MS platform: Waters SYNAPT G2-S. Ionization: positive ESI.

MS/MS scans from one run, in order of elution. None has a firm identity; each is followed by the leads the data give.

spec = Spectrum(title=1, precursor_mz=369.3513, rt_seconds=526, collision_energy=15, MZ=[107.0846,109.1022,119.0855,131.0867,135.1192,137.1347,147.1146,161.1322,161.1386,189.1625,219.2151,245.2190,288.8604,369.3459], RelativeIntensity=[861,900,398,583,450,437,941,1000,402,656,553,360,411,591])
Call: Low-mass fragments fit 161.1386 C6H17N4O+, 119.0855 C9H11+, 109.1022 C8H13+. No formula scored well. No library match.

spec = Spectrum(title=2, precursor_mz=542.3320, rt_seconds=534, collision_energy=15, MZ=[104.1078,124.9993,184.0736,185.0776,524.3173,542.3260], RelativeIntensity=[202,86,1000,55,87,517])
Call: Low-mass fragments fit 104.1078 C5H14NO+. Commonly read as 104.1078 (choline), though other structures fit. Candidate ion formulas, none certain: C26H49NNaO9+ (score 0.10, explains 90%). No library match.

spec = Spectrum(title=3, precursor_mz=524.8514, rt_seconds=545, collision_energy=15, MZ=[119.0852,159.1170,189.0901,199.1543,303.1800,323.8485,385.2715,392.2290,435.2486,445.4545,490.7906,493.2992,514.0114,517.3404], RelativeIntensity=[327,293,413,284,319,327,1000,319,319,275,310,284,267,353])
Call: Low-mass fragments fit 159.1170 C12H15+. No formula scored well. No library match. The spectrum may be mixed.

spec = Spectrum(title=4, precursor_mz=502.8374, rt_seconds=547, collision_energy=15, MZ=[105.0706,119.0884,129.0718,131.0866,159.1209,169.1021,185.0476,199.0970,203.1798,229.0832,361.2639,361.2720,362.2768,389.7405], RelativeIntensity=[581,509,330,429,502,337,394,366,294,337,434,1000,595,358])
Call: Low-mass fragments fit 169.1021 C13H13+, 131.0866 C10H11+, 105.0706 C8H9+. No formula scored well. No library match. The spectrum may be mixed.

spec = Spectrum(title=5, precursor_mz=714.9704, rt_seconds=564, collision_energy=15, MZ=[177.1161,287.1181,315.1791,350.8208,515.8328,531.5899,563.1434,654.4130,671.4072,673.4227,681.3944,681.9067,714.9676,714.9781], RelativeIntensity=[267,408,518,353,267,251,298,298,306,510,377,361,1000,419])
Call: Likely multiply charged ion. This ion alone may not settle the call. The spectrum may be mixed.

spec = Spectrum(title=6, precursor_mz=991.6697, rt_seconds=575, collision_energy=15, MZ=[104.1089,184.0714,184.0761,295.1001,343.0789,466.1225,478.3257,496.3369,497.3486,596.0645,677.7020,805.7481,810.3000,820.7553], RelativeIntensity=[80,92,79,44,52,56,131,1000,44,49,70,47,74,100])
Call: A weak lead: LPC 16:0, C24H50NO7P, [2M+H]+. This ion alone may not settle the call.
Peaks: 184.0761 = C12H10NO+

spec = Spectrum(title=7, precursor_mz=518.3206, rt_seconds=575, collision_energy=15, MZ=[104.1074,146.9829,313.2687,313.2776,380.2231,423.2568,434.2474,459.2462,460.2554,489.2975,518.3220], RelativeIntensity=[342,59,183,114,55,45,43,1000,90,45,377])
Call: A weak lead: LPC 16:0, C24H50NO7P, [M+Na]+.
Peaks: 104.1074 = C5H14NO+; 380.2231 = C17H35NO6P+; 459.2462 = C21H41NaO7P+ (loss of C3H9N); 489.2975 = C23H47NaO7P+ (loss of CH3N); 518.3220 = C24H50NNaO7P+ (precursor)

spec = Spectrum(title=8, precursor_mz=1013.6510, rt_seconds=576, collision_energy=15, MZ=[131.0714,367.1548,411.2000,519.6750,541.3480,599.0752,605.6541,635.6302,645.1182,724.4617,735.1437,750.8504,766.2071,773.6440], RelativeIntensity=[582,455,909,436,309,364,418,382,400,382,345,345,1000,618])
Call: Best ion formula, uncertain: C48H100N2NaO14P2+. Class: Glycerophospholipids. This ion alone may not settle the call.
Peaks: 605.6541 = C42H85O+
